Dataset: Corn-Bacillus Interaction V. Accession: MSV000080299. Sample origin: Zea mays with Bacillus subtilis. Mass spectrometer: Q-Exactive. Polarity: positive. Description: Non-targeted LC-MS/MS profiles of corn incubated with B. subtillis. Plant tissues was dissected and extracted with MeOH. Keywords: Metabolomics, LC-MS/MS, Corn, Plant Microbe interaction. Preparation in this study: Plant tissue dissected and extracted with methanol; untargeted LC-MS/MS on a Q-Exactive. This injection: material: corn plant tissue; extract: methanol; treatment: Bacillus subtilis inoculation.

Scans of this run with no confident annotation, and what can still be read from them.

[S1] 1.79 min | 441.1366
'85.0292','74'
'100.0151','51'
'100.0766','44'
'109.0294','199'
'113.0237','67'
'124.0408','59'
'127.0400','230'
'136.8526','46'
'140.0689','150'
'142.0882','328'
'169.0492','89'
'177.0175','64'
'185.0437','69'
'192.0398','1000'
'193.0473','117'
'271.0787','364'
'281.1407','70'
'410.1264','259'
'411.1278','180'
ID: Small ions: 113.0237 C5H5O3+, 85.0292 C4H5O2+.

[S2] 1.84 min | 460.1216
'85.0294','158' <C4H5O2+>
'86.0971','69' <C5H12N+>
'97.0292','51' <C5H5O2+>
'119.1075','61' <C6H15O2+>
'127.0397','34'
'140.0682','1000' <C5H11NNaO2+>
'145.0514','45'
'192.0415','138' <C11H7NNaO+>
'193.0482','62'
'201.0579','120'
'219.0677','63'
'460.1208','772' <C20H23NNaO10+ (precursor)>
ID: C20H23NNaO10+; most likely C20H23NO10 as [M+Na]+. No structure assigned. Another ion of the same compound would help confirm this.

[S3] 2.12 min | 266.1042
'84.0446','303' <C4H6NO+>
'84.9598','191'
'91.0543','400' <C7H7+ benzyl/tropylium>
'92.0577','31'
'97.0285','55' <C5H5O2+>
'102.0550','233' <C4H8NO2+>
'102.9708','34'
'112.1135','43'
'119.0491','64' <C8H7O+ (piece *C(=O)Cc1ccccc1)>
'120.0580','40'
'129.1386','37'
'130.0500','1000' <C5H8NO3+>
'131.0536','68'
'147.0805','54' <C10H11O+>
'148.0605','388' <C5H10NO4+ (piece *NC(CCC(=O)O)C(=O)O)>
'155.1181','43'
'220.0970','42' <C12H14NO3+ loss of CH2O2>
'247.1445','54'
ID: Likely N-Phenylacetylglutamic acid, O=C(O)CCC(NC(=O)Cc1ccccc1)C(=O)O (C13H15NO5, [M+H]+). Likely class: Carboxylic acids and derivatives.
Ranked candidates for C13H15NO5 [M+H]+: N-Phenylacetylglutamic acid, O=C(O)CCC(NC(=O)Cc1ccccc1)C(=O)O: 0.83; something else: 0.17

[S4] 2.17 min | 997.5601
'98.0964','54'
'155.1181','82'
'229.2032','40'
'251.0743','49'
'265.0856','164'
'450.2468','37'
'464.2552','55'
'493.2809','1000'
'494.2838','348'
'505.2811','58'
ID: Small ions: 155.1181 C8H15N2O+, 98.0964 C6H12N+.

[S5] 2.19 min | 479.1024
'81.0337','362' <C5H5O+>
'83.0493','37'
'85.0285','372' <C4H5O2+>
'87.0078','98' <C3H3O3+>
'97.0285','88' <C5H5O2+>
'99.0441','156' <C5H7O2+>
'105.0182','52' <C3H5O4+>
'109.0285','458' <C6H5O2+>
'110.0318','33'
'111.0441','33'
'127.0390','1000' <C6H7O3+>
'128.0423','72'
'129.0182','31'
'137.0599','47' <C8H9O2+>
'145.0514','34'
'151.0390','62' <C8H7O3+>
'167.0704','51' <C9H11O3+>
'169.0495','58' <C8H9O4+>
'171.0289','35'
'187.0626','53'
'189.0395','75' <C7H9O6+>
'213.0394','84' <C9H9O6+>
'231.0499','85' <C9H11O7+>
'255.0505','30'
'273.0599','55' <C11H13O8+>
'447.3461','63'
'461.0919','54' <C18H21O14+ loss of H2O>
ID: C18H23O15+; most likely C18H22O15 as [M+H]+. No structure assigned.

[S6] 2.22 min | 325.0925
'85.0285','261' <C4H5O2+>
'97.0285','621' <C5H5O2+>
'107.0491','391' <C7H7O+>
'119.0493','85' <C8H7O+>
'121.0296','56'
'123.0454','57'
'127.0405','74'
'129.0698','89' <C10H9+>
'131.0493','434' <C9H7O+>
'132.0541','64'
'133.0648','84' <C9H9O+>
'136.0758','1000'
'137.0793','142'
'143.0704','99' <C7H11O3+>
'157.0649','371' <C11H9O+>
'158.0705','56'
'159.0442','289' <C10H7O2+>
'161.0600','105' <C10H9O2+>
'165.0547','110' <C9H9O3+>
'173.0620','58'
'175.0779','85'
'182.0813','155'
'185.0598','434' <C12H9O2+>
'186.0655','56'
'203.0704','318' <C12H11O3+>
'260.1281','165'
'278.1388','223'
'279.1455','51'
ID: Ion formula probably C15H17O8+.

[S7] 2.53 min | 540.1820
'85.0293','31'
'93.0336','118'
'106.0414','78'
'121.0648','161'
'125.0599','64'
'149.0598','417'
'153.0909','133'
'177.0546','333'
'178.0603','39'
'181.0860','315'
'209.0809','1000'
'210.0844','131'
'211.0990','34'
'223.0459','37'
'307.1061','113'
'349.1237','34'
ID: Small ions: 125.0599 C7H9O2+, 121.0648 C8H9O+, 93.0336 C6H5O+.

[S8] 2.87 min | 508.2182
'85.0292','54' <C4H5O2+>
'109.0293','49' <C6H5O2+>
'121.0660','57'
'127.0403','72'
'135.0441','489' <C8H7O2+>
'137.0610','162'
'140.0701','53'
'149.0614','59'
'153.0564','74'
'163.0409','65'
'167.0723','49'
'175.0766','51'
'177.0571','172' <C13H7N+•>
'181.0878','60'
'191.0727','186' <C14H9N+•>
'192.0801','52' <C14H10N+>
'194.0472','81'
'195.0675','72'
'206.0972','146' <C15H12N+>
'209.0841','157' <C14H11NO+•>
'223.0602','1000' <C11H11O5+>
'224.0669','169' <C11H12O5+•>
'224.1080','286' <C15H14NO+>
'237.0760','429' <C12H13O5+>
'302.1065','48'
'332.0893','125' <C17H16O7+•>
'385.0314','56'
'403.0421','180'
ID: Ion formula probably C25H34NO10+. This scan alone may not settle the call.

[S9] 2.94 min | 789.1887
'97.0294','142' <C5H5O2+>
'151.0411','151'
'184.0760','149'
'331.0806','1000' <C17H15O7+>
'332.0893','203' <C17H16O7+•>
'348.2902','36'
'495.0268','39'
'507.1188','57' <C16H27O18+>
'516.2566','38'
'729.3283','44'
ID: C36H37O20+; most likely C36H36O20 as [M+H]+. No structure assigned.

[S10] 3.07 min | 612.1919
'99.0680','647'
'109.0295','109'
'127.0402','161'
'135.0455','128'
'140.0697','135'
'147.0452','82'
'153.0203','84'
'167.0723','98'
'202.0865','949' <C12H12NO2+>
'203.0935','95'
'204.1020','1000' <C12H14NO2+>
'205.1080','102'
'241.0529','118'
'301.0746','98'
'313.0732','144' <C20H11NO3+•>
'329.0651','913' <C17H13O7+>
'330.0751','290' <C20H12NO4+>
'340.0824','740' <C18H14NO6+>
'379.1055','90'
'396.1148','485' <C14H22NO12+>
'397.1172','119'
'428.1376','577'
'479.1431','134' <C22H25NO11+•>
'480.1453','128' <C19H28O14+•>
'532.1662','111' <C22H30NO14+ loss of C5H4O>
'548.8874','150'
'562.9019','108'
'564.9047','108'
ID: Ion formula probably C27H34NO15+.

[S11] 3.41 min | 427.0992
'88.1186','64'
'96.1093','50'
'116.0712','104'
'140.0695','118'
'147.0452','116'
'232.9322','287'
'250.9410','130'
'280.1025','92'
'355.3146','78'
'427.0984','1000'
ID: Ion formula probably C20H20NaO9+. Another ion of the same compound would help confirm this.

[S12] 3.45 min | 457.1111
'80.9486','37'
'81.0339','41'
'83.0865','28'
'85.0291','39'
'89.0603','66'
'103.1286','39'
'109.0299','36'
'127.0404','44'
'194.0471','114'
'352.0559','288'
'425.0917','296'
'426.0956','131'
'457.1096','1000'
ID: Ion formula probably C21H22NaO10+.

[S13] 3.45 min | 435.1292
'104.9934','100'
'149.0238','106' <C8H5O3+>
'299.0598','63'
'315.0495','172' <C16H11O7+>
'316.0557','90'
'330.0781','55'
'331.0811','1000' <C17H15O7+>
'332.0844','261'
'403.1077','59'
'435.1291','588' <C21H23O10+ (precursor)>
ID: Ion formula probably C21H23O10+.

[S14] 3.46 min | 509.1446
'81.0705','49' <C6H9+>
'95.0862','37'
'99.0813','35'
'127.0407','43'
'137.0601','317' <C8H9O2+>
'266.1953','37'
'292.0056','32'
'340.0609','104'
'355.0818','1000' <C19H15O7+>
'356.0907','137' <C19H16O7+•>
'491.1347','85' <C27H23O9+ loss of H2O>
'509.1520','118'
ID: C27H25O10+; most likely C27H24O10 as [M+H]+. No structure assigned.
Ranked candidates for C27H24O10 [M+H]+: COc1cc(C2c3c(cc(OC)c(O)c3OC)-c3oc4cc(O)cc(O)c4c(=O)c3C2CO)ccc1O: 0.14; something else: 0.86

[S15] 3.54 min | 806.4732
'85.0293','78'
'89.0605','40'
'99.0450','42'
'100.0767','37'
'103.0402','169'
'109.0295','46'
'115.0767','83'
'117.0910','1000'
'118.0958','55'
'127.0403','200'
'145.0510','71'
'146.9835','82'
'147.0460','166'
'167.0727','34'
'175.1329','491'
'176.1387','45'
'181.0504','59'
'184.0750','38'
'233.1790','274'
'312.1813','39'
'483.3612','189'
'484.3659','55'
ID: Small ions: 145.0510 C7H5N4+, 117.0910 C6H13O2+.
